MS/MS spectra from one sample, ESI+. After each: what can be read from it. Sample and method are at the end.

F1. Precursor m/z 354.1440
130.0650=0.987 C9H8N+
134.0600=0.429 C8H8NO+
150.0547=1.000 C8H8NO2+
152.0704=0.763 C8H10NO2+
163.0863=0.465 C9H11N2O+
225.0865=0.371 C10H13N2O4+
275.1177=0.289 C18H15N2O+ loss of CH5NO3
281.1277=0.581 C17H17N2O2+ loss of C2H3NO2
310.1541=0.375 C18H20N3O2+ loss of CO2
354.1434=0.615 C19H20N3O4+ (precursor)
Call: Likely formula C19H19N3O4 ([M+H]+, ion C19H20N3O4+). tR 4.0 min.
Candidates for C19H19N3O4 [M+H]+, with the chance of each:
  Cc1ncc(CO)c(C2NC(C(=O)O)Cc3c2[nH]c2ccccc32)c1O, p=46%
  Cc1ncc(CO)c(C=NC(Cc2c[nH]c3ccccc23)C(=O)O)c1O, p=9%
  O=C(O)C1=CC(=CC=NC(Cc2c[nH]c3ccccc23)C(=O)O)CCN1, p=3%
  none of these, p=42%

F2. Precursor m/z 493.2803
84.0807=0.112 C5H10N+
98.0963=0.128 C6H12N+
100.0755=0.099 C5H10NO+
112.1119=0.118 C7H14N+
119.0490=0.279 C8H7O+
120.0569=0.279 C8H8O+•
155.1176=0.262 C8H15N2O+
251.0700=0.151 C16H11O3+
265.0853=0.312 C17H13O3+
493.2799=1.000 C28H37N4O4+ (precursor)
Call: Likely formula C28H36N4O4 ([M+H]+, ion C28H37N4O4+). tR 4.0 min.
Candidates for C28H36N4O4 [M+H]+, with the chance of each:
  O=C1C2c3cc(ccc3OC2c2ccc(O)cc2)C2CC(O)=NCCCN1CCCCNCCCN2, p=24%
  O=C1CC2NCCCNCCCCN(CCCN1)C(=O)C=Cc1ccc(O)c(c1)Oc1ccc2cc1, p=20%
  O=C1CC2NCCCNCCCCN(CCCN1)C(=O)C1c3c(cccc32)OC1c1ccc(O)cc1, p=6%
  O=C1CC2NCCCCNCCCN(CCCN1)C(=O)C1c3cc2ccc3OC1c1ccc(O)cc1, p=3%
  none of these, p=47%

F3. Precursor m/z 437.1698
72.0807=0.846 C4H10N+
84.0806=0.243 C5H10N+
255.0646=0.097 C15H11O4+
306.0507=0.155 C18H10O5+•
318.0516=0.116 C19H10O5+•
321.0751=0.096 C19H13O5+
349.0678=0.152
378.0965=1.000 C21H16NO6+ loss of C3H9N
420.1429=0.850 C24H22NO6+ loss of NH3
437.1700=0.958 C24H25N2O6+ (precursor)
Call: Likely formula C24H24N2O6 ([M+H]+, ion C24H25N2O6+). tR 4.5 min.

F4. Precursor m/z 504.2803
70.0650=0.192 C4H8N+
83.0602=0.104 C4H7N2+
84.0805=0.071 C5H10N+
86.0962=0.084 C5H12N+
314.2230=0.065 C19H28N3O+
329.2331=0.065
372.2757=0.072 C21H34N5O+
401.2540=0.063 C22H33N4O3+
416.2654=0.351 C22H34N5O3+ loss of C3H4O3
504.2805=1.000 C25H38N5O6+ (precursor)
Call: Tentative composition C25H38N5O6+. tR 4.4 min.

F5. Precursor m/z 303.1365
70.0650=0.165 C4H8N+
84.0806=0.188 C5H10N+
86.0962=0.427 C5H12N+
88.0213=0.115 C3H6NS+
142.0861=0.220 C7H12NO2+
144.1020=0.391 C7H14NO2+
159.0585=0.200 C6H11N2OS+
159.0915=0.135 C10H11N2+
162.0545=0.312 C9H8NO2+
303.1360=1.000 C13H23N2O4S+ (precursor)
Call: Tentative composition C13H23N2O4S+. A better scan would help confirm this. tR 4.1 min.

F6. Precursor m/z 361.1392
70.0651=1.000 C4H8N+
103.0541=0.543 C8H7+
107.0490=0.491 C7H7O+
131.0491=0.364 C9H7O+
256.0959=0.499 C15H14NO3+
258.1115=0.326 C15H16NO3+
284.0908=0.847 C16H14NO4+ loss of C2H7NO2
301.1179=0.497 C16H17N2O4+ loss of C2H4O2
308.0913=0.298 C18H14NO4+ loss of 2 H2O + NH3
326.1016=0.700 C18H16NO5+ loss of H2O + NH3
Call: Likely formula C18H20N2O6 ([M+H]+, ion C18H21N2O6+). A better scan would help confirm this. tR 4.3 min.

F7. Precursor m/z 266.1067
87.0437=0.079
100.0754=0.803 C5H10NO+
105.0699=0.072 C8H9+
107.0489=0.371 C7H7O+
118.0860=0.230
120.0802=0.113 C8H10N+
134.0457=0.203 C5H4N5+
182.0491=0.716 C6H8N5S+ loss of C5H8O
248.0957=0.286 C11H14N5S+ loss of H2O
266.1068=1.000 C11H16N5OS+ (precursor)
Call: Tentatively CSc1nc(NCC=C(C)CO)c2[nH]cnc2n1 (C11H15N5OS, [M+H]+). tR 4.4 min.
Candidates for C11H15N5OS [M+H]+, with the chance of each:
  CSc1nc(NCC=C(C)CO)c2[nH]cnc2n1, p=65%
  C=C(C)CC(O)Nc1nc(SC)nc2nc[nH]c12, p=3%
  none of these, p=32%

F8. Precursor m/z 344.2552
55.0544=0.054 C4H7+
69.0699=0.043 C5H9+
72.0807=0.620 C4H10N+
84.0805=0.040 C5H10N+
86.0963=1.000 C5H12N+
185.1646=0.375 C10H21N2O+
199.1807=0.047 C11H23N2O+
213.1596=0.291 C11H21N2O2+
231.1694=0.043 C11H23N2O3+
245.1851=0.043 C12H25N2O3+ loss of C5H9NO
Call: [M+H]+ of C17H33N3O4; a weak lead is Val-Leu-Ile, CCC(C)C(NC(=O)C(CC(C)C)NC(=O)C(N)C(C)C)C(=O)O or something close to it. tR 4.3 min.
Candidates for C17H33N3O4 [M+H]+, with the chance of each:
  Val-Ile-Ile, CCC(C)C(NC(=O)C(NC(=O)C(N)C(C)C)C(C)CC)C(=O)O, p=6%
  Val-Ile-Leu, CCC(C)C(NC(=O)C(N)C(C)C)C(=O)NC(CC(C)C)C(=O)O, p=4%
  Val-Leu-Ile, CCC(C)C(NC(=O)C(CC(C)C)NC(=O)C(N)C(C)C)C(=O)O, p=3%
  none of these, p=87%

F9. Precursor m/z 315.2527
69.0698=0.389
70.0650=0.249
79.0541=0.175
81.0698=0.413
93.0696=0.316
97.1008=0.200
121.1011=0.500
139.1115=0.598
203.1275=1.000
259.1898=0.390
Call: Neutral losses: C4H8 to 259.1898. By mass alone: 139.1115 C9H15O+, 97.1008 C7H13+, 93.0696 C7H9+, 81.0698 C6H9+, 79.0541 C6H7+, 70.0650 C4H8N+, 69.0698 C5H9+. Often a marker: 70.0650 (proline immonium); isomers are possible. Formula: undetermined. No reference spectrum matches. tR 4.4 min.

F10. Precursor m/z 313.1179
118.0649=0.178 C8H8N+
126.0548=1.000 C6H8NO2+
130.0650=0.191 C9H8N+
136.0392=0.130 C7H6NO2+
138.0548=0.386 C7H8NO2+
144.0806=0.114 C10H10N+
146.0598=0.402 C9H8NO+
184.0602=0.278 C8H10NO4+
188.0704=0.308 C11H10NO2+
313.1174=0.969 C17H17N2O4+ (precursor)
Call: Tentatively Calipyridone C, Cc1cc(O)cc(=O)n1C(Cc1c[nH]c2ccccc12)C(=O)O (C17H16N2O4, [M+H]+). tR 4.1 min.
Candidates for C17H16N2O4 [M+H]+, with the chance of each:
  Calipyridone C, Cc1cc(O)cc(=O)n1C(Cc1c[nH]c2ccccc12)C(=O)O, p=52%
  none of these, p=48%

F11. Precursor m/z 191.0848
72.0442=0.404 C3H6NO+
78.0371=0.274 C2H8NS+
102.0369=0.228 C4H8NS+ loss of C3H7NO2
103.0211=0.798 C4H7OS+ loss of C3H8N2O
114.0548=1.000 C5H8NO2+ loss of C2H7NS
120.0476=0.767 C4H10NOS+ loss of C3H5NO
131.0853=0.419
132.0475=0.147 C5H10NOS+ loss of C2H5NO
149.0740=0.515 C5H13N2OS+ loss of C2H2O
191.0842=0.549 C7H15N2O2S+ (precursor)
Call: Likely formula C7H14N2O2S ([M+H]+, ion C7H15N2O2S+). tR 4.0 min.
Candidates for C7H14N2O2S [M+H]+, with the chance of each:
  S-[2-(3-aminopropanoylamino)ethyl] ethanethioate, CC(=O)SCCNC(=O)CCN, p=38%
  CC(=O)NCCC(=O)SCCN (in silico), p=4%
  none of these, p=58%

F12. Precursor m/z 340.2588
69.0698=0.252 C5H9+
79.0540=0.086 C6H7+
96.0806=0.567 C6H10N+
113.1071=0.242 C6H13N2+
114.0911=0.681 C6H12NO+
209.1644=0.511 C12H21N2O+
226.1908=0.064 C12H24N3O+
227.1748=0.211 C12H23N2O2+
322.2480=0.651 C18H32N3O2+ loss of H2O
340.2583=1.000 C18H34N3O3+ (precursor)
Call: [M+H]+ of C18H33N3O3, probably O=C1CCCCCNC(=O)CCCCCNC(=O)CCCCCN1. tR 4.0 min.
Candidates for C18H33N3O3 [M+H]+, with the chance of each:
  O=C1CCCCCNC(=O)CCCCCNC(=O)CCCCCN1, p=75%
  none of these, p=25%

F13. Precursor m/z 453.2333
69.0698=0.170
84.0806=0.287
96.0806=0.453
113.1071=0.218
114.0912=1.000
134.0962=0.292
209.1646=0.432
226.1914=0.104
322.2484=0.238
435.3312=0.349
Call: By mass alone: 134.0962 C9H12N+, 114.0912 C6H12NO+, 113.1071 C6H13N2+, 96.0806 C6H10N+, 84.0806 C5H10N+, 69.0698 C5H9+. Often a marker: 84.0806 (lysine or pipecolate immonium); isomers are possible. Tentative formulas, best first: C21H33N4O7+, score 0.44. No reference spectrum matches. tR 4.3 min.

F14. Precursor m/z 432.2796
70.0650=0.070
72.0807=0.051
86.0962=0.047
87.0438=0.071 C4H7O2+
89.0595=1.000 C4H9O2+ (piece *CCOCCO)
107.0700=0.038
133.0857=0.613 C6H13O3+ (piece *CCOCCOCCO)
177.1118=0.271 C8H17O4+ (piece *CCOCCOCCOCCO)
221.1377=0.050 C10H21O5+ (piece *CCOCCOCCOCCOCCO)
415.2521=0.319 C18H39O10+ loss of NH3
Call: [M+NH4]+ of C18H38O10, probably Nonaethylene glycol, OCCOCCOCCOCCOCCOCCOCCOCCOCCO. tR 4.1 min.
Candidates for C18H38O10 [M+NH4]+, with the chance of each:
  Nonaethylene glycol, OCCOCCOCCOCCOCCOCCOCCOCCOCCO, p=87%
  none of these, p=13%

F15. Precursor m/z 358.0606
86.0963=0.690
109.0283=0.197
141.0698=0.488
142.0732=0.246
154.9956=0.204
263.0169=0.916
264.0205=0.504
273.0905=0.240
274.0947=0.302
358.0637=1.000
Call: Likely metal adduct ion. tR 4.5 min.

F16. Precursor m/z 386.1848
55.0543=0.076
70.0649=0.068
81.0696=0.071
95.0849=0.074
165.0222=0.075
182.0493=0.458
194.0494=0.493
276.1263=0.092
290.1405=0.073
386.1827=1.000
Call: By mass alone: 95.0849 C7H11+, 81.0696 C6H9+, 70.0649 C4H8N+, 55.0543 C4H7+. Tentative formulas, best first: C15H34NO6P2+, score 0.15. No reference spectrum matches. tR 4.4 min.

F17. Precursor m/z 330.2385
55.0544=0.069 C4H7+
70.0650=0.102 C4H8N+
72.0807=1.000 C4H10N+
86.0962=0.218 C5H12N+
132.0443=0.130 C8H6NO+
141.0657=0.064 C6H9N2O2+
171.1489=0.299 C9H19N2O+
185.1641=0.085 C10H21N2O+
199.1440=0.214 C10H19N2O2+
312.1909=0.067
Call: Likely formula C16H31N3O4 ([M+H]+, ion C16H32N3O4+). tR 4.1 min.
Candidates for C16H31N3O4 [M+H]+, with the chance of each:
  Val-Val-Leu, CC(C)CC(NC(=O)C(NC(=O)C(N)C(C)C)C(C)C)C(=O)O, p=29%
  Val-Val-Ile, CCC(C)C(NC(=O)C(NC(=O)C(N)C(C)C)C(C)C)C(=O)O, p=18%
  none of these, p=53%

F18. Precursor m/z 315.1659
69.0698=0.070 C5H9+
81.0698=0.045 C6H9+
93.0696=0.053 C7H9+
97.1009=0.040
114.0660=1.000 C4H8N3O+
121.1011=0.089 C9H13+
139.1115=0.104 C9H15O+
203.1274=0.181 C10H19O4+
259.1891=0.067
315.1646=0.049 C13H23N4O5+ (precursor)
Call: Tentative composition C13H23N4O5+. This spectrum alone may not be enough to confirm it. tR 4.0 min.

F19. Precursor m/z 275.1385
70.0650=1.000 C4H8N+
74.0598=0.046 C3H8NO+
86.0962=0.105 C5H12N+
132.0805=0.044 C9H10N+
146.1175=0.035
159.0916=0.057 C10H11N2+
184.0753=0.050 C12H10NO+ loss of C3H9NO2
188.0703=0.034
202.0856=0.068 C12H12NO2+ loss of C3H7NO
275.1381=0.218 C15H19N2O3+ (precursor)
Call: Likely formula C15H18N2O3 ([M+H]+, ion C15H19N2O3+). tR 4.0 min.

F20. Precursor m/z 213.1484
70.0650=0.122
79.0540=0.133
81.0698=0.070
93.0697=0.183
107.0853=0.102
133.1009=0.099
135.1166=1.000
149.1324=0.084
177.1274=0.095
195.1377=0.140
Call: Neutral losses: H2O to 195.1377. By mass alone: 149.1324 C11H17+, 135.1166 C10H15+, 107.0853 C8H11+, 93.0697 C7H9+, 81.0698 C6H9+, 79.0540 C6H7+. Formula: undetermined. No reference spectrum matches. tR 4.2 min.

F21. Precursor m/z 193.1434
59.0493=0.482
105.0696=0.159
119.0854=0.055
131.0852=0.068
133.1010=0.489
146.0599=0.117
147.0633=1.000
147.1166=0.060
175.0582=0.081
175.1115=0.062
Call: Tentative composition C9H21O4+. Much of the strong signal is not assigned to this ion. tR 4.1 min.

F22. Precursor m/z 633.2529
70.0652=0.126 C4H8N+
386.1498=0.112 C23H20N3O3+
414.1439=0.250 C24H20N3O4+
428.1604=0.125 C25H22N3O4+
446.1695=0.146 C25H24N3O5+
456.1547=0.272 C26H22N3O5+
457.1576=0.076
474.1641=0.416 C26H24N3O6+
597.2310=0.239 C33H33N4O7+ loss of 2 H2O
615.2432=1.000 C33H35N4O8+ loss of H2O
Call: Likely formula C33H36N4O9 ([M+H]+, ion C33H37N4O9+). tR 4.5 min.

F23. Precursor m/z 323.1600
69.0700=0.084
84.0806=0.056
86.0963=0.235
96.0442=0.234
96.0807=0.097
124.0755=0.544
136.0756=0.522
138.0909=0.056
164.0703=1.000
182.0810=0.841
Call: Tentative formulas, best first: C16H23N2O5+, score 0.50. Top candidate: [M+H]+ of C16H22N2O5. Assuming C16H23N2O5+: assigned ions: 182.0810 C9H12NO3+, 164.0703 C9H10NO2+, 138.0909 C8H12NO+, 136.0756 C8H10NO+, 124.0755 C7H10NO+, 96.0807 C6H10N+, 96.0442 C5H6NO+, 86.0963 C5H12N+, 84.0806 C5H10N+, 69.0700 C5H9+. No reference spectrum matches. tR 4.3 min.

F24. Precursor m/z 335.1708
70.0650=1.000 C4H8N+
84.0806=0.061 C5H10N+
104.1067=0.036
112.0868=0.343 C5H10N3+
119.0491=0.035
207.0656=0.036
317.1124=0.053
335.1672=0.105 C16H23N4O4+ (precursor)
Call: Tentative composition C16H23N4O4+. tR 4.0 min.

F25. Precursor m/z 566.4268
69.0698=0.106 C5H9+
96.0806=0.359 C6H10N+
113.1071=0.182 C6H13N2+
114.0912=0.965 C6H12NO+
209.1646=0.327 C12H21N2O+
226.1909=0.088 C12H24N3O+
228.1589=0.138 C12H22NO3+
322.2483=0.147 C18H32N3O2+
548.4155=0.215 C30H54N5O4+ loss of H2O
566.4263=1.000 C30H56N5O5+ (precursor)
Call: Tentatively O=C1CCCCCNC(=O)CCCCCNC(=O)CCCCCNC(=O)CCCCCNC(=O)CCCCCN1 (C30H55N5O5, [M+H]+). tR 4.4 min.
Candidates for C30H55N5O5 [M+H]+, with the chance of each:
  O=C1CCCCCNC(=O)CCCCCNC(=O)CCCCCNC(=O)CCCCCNC(=O)CCCCCN1, p=57%
  none of these, p=43%

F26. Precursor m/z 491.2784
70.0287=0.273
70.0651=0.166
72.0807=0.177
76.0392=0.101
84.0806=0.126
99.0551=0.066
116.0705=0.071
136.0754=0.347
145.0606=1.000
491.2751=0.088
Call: By mass alone: 145.0606 C5H9N2O3+, 136.0754 C8H10NO+, 116.0705 C5H10NO2+, 99.0551 C4H7N2O+, 84.0806 C5H10N+, 76.0392 C2H6NO2+, 72.0807 C4H10N+, 70.0651 C4H8N+, 70.0287 C3H4NO+. Often a marker: 136.0754 (tyrosine immonium), 70.0651 (proline immonium); isomers are possible. Formula: undetermined. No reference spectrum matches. tR 4.3 min.

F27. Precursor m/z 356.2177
84.0804=0.096 C5H10N+
95.0603=0.212 C5H7N2+
110.0711=0.855 C5H8N3+ histidine immonium
114.0911=0.075 C6H12NO+
152.0812=0.126 C7H10N3O+
156.0768=0.126 C6H10N3O2+
268.2015=0.252 C14H26N3O2+ loss of C3H4O3
310.2112=0.117 C16H28N3O3+ loss of CH2O2
314.2070=0.110 C15H28N3O4+ loss of C2H2O
356.2170=1.000 C17H30N3O5+ (precursor)
Call: [M+H]+ of C17H29N3O5, probably N(alpha)-acetyl-N(tele)-(1,4-dihydroxynonan-3-yl)-histidine, CCCCCC(O)C(CCO)n1cnc(CC(NC(C)=O)C(=O)O)c1. Class: Carboxylic acids and derivatives. tR 4.0 min.
Candidates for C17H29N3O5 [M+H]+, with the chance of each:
  N(alpha)-acetyl-N(tele)-(1,4-dihydroxynonan-3-yl)-histidine, CCCCCC(O)C(CCO)n1cnc(CC(NC(C)=O)C(=O)O)c1, p=77%
  none of these, p=23%

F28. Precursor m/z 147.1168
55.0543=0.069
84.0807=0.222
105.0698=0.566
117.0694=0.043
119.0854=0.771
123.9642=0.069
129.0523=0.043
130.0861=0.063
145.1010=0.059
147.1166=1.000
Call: Neutral losses: C2H4 to 119.0854, C3H6 to 105.0698. By mass alone: 145.1010 C11H13+, 119.0854 C9H11+, 117.0694 C9H9+, 105.0698 C8H9+, 55.0543 C4H7+. Formula: undetermined. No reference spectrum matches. tR 4.1 min.

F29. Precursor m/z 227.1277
105.0697=0.268 C8H9+
107.0854=0.381 C8H11+
121.1010=1.000 C9H13+
131.0854=0.305 C10H11+ loss of C2H8O4
145.1009=0.320 C11H13+ loss of CH6O4
149.0959=0.943 C10H13O+ loss of C2H6O3
163.1115=0.358 C11H15O+ loss of CH2O2 + H2O
167.1065=0.730 C10H15O2+ loss of C2H4O2
191.1063=0.345 C12H15O2+ loss of 2 H2O
209.1171=0.230 C12H17O3+ loss of H2O
Call: Likely formula C12H18O4 ([M+H]+, ion C12H19O4+). tR 4.3 min.

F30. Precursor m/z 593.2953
136.0757=0.254 C8H10NO+
140.0705=0.159 C7H10NO2+
148.0754=0.180 C9H10NO+
164.0704=0.583 C9H10NO2+
166.0863=0.253 C9H12NO2+
287.1382=0.139 C16H19N2O3+
311.1384=0.715 C18H19N2O3+
313.1525=0.131 C15H23NO6+•
452.2166=1.000 C25H30N3O5+
593.2949=0.161 C32H41N4O7+ (precursor)
Call: Likely formula C32H40N4O7 ([M+H]+, ion C32H41N4O7+). Class: Tetrapyrroles and derivatives. tR 4.5 min.

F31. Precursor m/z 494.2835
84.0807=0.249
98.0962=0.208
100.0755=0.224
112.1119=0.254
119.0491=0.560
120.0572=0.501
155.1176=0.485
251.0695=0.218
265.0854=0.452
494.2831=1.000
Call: Tentative composition C28H37N4O4+. The selected precursor is its M+1 isotope peak. tR 4.0 min.

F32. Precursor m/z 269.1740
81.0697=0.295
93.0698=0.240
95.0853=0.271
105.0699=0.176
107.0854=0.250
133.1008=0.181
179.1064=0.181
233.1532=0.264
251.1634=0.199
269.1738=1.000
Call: Neutral losses: H2O to 251.1634, 2 H2O to 233.1532. By mass alone: 133.1008 C10H13+, 107.0854 C8H11+, 105.0699 C8H9+, 95.0853 C7H11+, 93.0698 C7H9+, 81.0697 C6H9+. Formula: undetermined. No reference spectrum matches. tR 4.0 min.

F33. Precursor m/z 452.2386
70.0651=0.070 C4H8N+
72.0807=0.043 C4H10N+
82.0652=0.132 C5H8N+
86.0963=0.347 C5H12N+
100.0755=1.000 C5H10NO+
110.0711=0.047 C5H8N3+
146.0810=0.722 C6H12NO3+
156.0647=0.047 C7H10NO3+
259.1648=0.544 C12H23N2O4+
287.1589=0.151 C13H23N2O5+
Call: Likely formula C22H33N3O7 ([M+H]+, ion C22H34N3O7+). tR 4.4 min.

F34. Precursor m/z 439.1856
70.0650=0.113 C4H8N+
72.0806=0.372 C4H10N+
147.0438=0.492 C9H7O2+
201.0531=0.667
204.1017=0.203 C12H14NO2+
256.0597=0.465 C14H10NO4+
291.0646=0.136 C18H11O4+
323.0906=0.319 C19H15O5+
422.1590=0.239 C24H24NO6+ loss of NH3
439.1859=1.000 C24H27N2O6+ (precursor)
Call: Likely formula C24H26N2O6 ([M+H]+, ion C24H27N2O6+). A better scan would help confirm this. tR 4.1 min.

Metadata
Sample origin: Mus musculus
MS platform: Q Exactive
This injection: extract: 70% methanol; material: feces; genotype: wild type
Data set: BAAT knockout mouse metabolome
MassIVE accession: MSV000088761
